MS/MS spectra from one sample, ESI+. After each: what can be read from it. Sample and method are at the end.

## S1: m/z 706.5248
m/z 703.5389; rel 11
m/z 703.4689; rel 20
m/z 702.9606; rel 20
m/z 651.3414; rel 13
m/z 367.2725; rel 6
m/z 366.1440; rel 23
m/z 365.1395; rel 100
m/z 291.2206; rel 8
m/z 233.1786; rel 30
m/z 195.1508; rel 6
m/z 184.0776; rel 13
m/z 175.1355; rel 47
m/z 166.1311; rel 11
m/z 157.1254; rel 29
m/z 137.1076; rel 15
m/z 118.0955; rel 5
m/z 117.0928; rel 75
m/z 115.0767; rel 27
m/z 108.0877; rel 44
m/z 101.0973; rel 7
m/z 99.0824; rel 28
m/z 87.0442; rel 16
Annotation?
Ion formula probably C41H73NO6P+. Another ion of the same compound would help confirm this. Elutes at 552 s.

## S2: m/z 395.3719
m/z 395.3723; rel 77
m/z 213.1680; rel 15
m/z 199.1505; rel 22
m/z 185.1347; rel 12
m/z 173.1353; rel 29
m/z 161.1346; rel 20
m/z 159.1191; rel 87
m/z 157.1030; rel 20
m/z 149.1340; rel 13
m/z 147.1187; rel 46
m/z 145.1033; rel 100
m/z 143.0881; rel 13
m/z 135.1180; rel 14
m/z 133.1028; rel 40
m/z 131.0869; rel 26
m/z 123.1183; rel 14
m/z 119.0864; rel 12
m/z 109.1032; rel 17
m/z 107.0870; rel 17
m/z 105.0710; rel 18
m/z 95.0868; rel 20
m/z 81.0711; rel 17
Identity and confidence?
Ion formula probably C29H47+. This scan alone may not settle the call. (p = 0.81). Elutes at 553 s.
Possible structures (probability): Ikshusterol, CCC(CCC(C)C1CCC2C3C(O)C=C4CC(O)CCC4(C)C3CCC12C)C(C)C as [M+H-2H2O]+ 13%; Stigmast-4-ene-3,6-diol, CCC(CCC(C)C1CCC2C3CC(O)C4=CC(O)CCC4(C)C3CCC12C)C(C)C as [M+H-2H2O]+ 3%; CCC(CCC(C)C1CCC2C3C=CC4=CC=CCC4(C)C3CCC12C)C(C)C as [M+H]+ 3%; other 81%
Peaks: 395.3723 = C29H47+ (precursor); 199.1505 = C15H19+ loss of C14H28; 185.1347 = C14H17+; 161.1346 = C12H17+; 157.1030 = C12H13+; 149.1340 = C11H17+; 147.1187 = C11H15+; 145.1033 = C11H13+; 135.1180 = C10H15+; 133.1028 = C10H13+; 131.0869 = C10H11+; 123.1183 = C9H15+; 119.0864 = C9H11+; 109.1032 = C8H13+; 107.0870 = C8H11+; 105.0710 = C8H9+; 95.0868 = C7H11+; 81.0711 = C6H9+

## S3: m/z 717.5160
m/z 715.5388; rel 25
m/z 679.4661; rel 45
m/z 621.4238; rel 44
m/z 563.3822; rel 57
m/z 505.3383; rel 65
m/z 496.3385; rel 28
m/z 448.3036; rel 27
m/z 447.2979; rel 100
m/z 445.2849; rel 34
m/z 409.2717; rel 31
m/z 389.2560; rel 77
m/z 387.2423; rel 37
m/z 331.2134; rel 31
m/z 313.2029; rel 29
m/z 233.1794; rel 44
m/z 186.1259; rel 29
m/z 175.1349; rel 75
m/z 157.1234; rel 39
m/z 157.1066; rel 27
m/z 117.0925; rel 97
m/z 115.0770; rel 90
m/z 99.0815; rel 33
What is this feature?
Candidate ion formulas, none certain: C40H69N4O7+ (95% of fragment height). Elutes at 556 s.

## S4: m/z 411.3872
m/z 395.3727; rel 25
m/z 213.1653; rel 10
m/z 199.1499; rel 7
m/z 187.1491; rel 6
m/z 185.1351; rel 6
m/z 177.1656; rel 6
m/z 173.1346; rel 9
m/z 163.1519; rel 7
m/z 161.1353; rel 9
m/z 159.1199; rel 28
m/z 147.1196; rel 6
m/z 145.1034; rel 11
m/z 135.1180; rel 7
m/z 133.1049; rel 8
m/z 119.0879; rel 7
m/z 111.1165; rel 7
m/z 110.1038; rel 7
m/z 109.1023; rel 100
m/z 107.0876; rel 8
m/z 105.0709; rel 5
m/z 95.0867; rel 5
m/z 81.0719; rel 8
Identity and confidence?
Likely formula C26H50O3 ([M+H]+, ion C26H51O3+). This scan alone may not settle the call. (p = 0.86). Elutes at 556 s.
Peaks: 187.1491 = C14H19+; 177.1656 = C13H21+; 173.1346 = C13H17+; 135.1180 = C10H15+; 111.1165 = C8H15+; 109.1023 = C8H13+; 107.0876 = C8H11+; 105.0709 = C8H9+; 95.0867 = C7H11+; 81.0719 = C6H9+

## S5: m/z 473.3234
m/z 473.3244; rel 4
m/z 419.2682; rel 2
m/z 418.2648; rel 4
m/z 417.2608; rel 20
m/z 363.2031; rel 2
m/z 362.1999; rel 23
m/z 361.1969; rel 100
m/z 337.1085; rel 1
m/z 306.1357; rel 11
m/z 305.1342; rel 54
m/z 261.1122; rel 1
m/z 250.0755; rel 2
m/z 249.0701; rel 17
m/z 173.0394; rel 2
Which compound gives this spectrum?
Likely formula C29H45O3P ([M+H]+, ion C29H46O3P+). This scan alone may not settle the call. (p = 0.74). Elutes at 557 s.
Possible structures for C29H45O3P [M+H]+ (probability): CC(C)(C)c1ccc(OP(C)(=O)Oc2ccc(C(C)(C)C)cc2C(C)(C)C)c(C(C)(C)C)c1 18%; bis(2,4-ditert-butylphenyl) methyl phosphite, COP(Oc1ccc(C(C)(C)C)cc1C(C)(C)C)Oc1ccc(C(C)(C)C)cc1C(C)(C)C 10%; Cc1cc(C(C)(C)C)c(OP(O)Oc2ccc(C(C)(C)C)cc2C(C)(C)C)c(C(C)(C)C)c1 8%; other 64%
Peaks: 473.3244 = C29H46O3P+ (precursor); 417.2608 = C25H38O3P+ loss of C4H8; 361.1969 = C21H30O3P+ loss of C8H16; 305.1342 = C17H22O3P+ loss of C12H24

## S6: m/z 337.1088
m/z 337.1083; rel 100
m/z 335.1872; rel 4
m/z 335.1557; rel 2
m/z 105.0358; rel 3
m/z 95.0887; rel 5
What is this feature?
Ion formula probably C18H18NaO5+. This scan alone may not settle the call. Elutes at 562 s.

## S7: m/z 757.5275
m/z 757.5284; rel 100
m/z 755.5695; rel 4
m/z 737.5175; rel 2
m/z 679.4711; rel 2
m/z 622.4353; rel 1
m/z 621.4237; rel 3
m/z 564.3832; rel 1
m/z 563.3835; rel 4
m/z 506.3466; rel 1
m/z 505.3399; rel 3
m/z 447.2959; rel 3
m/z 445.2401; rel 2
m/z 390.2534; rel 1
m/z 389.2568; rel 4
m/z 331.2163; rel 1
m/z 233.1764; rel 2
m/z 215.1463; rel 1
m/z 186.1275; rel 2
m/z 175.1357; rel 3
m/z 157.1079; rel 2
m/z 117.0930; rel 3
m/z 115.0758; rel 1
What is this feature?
Ion formula probably C42H75N2NaO6P+. Another ion of the same compound would help confirm this. (p = 0.86). Elutes at 562 s.
Peaks: 757.5284 = C42H75N2NaO6P+ (precursor); 445.2401 = C19H39N2NaO6P+; 117.0930 = C6H13O2+; 115.0758 = C6H11O2+

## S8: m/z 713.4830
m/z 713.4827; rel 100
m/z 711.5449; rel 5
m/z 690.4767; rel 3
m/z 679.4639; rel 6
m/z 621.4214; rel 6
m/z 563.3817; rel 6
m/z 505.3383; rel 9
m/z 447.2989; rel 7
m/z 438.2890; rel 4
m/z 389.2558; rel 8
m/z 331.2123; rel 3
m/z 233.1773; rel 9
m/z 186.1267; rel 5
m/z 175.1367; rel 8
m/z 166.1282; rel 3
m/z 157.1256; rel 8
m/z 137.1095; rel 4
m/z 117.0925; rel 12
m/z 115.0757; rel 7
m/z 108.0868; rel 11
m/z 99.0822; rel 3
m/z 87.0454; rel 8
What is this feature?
Low-mass fragments fit 137.1095 C8H13N2+, 87.0454 C4H7O2+. Elutes at 563 s.

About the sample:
Organism: Homo sapiens
Mass spectrometer: maXis
Preparation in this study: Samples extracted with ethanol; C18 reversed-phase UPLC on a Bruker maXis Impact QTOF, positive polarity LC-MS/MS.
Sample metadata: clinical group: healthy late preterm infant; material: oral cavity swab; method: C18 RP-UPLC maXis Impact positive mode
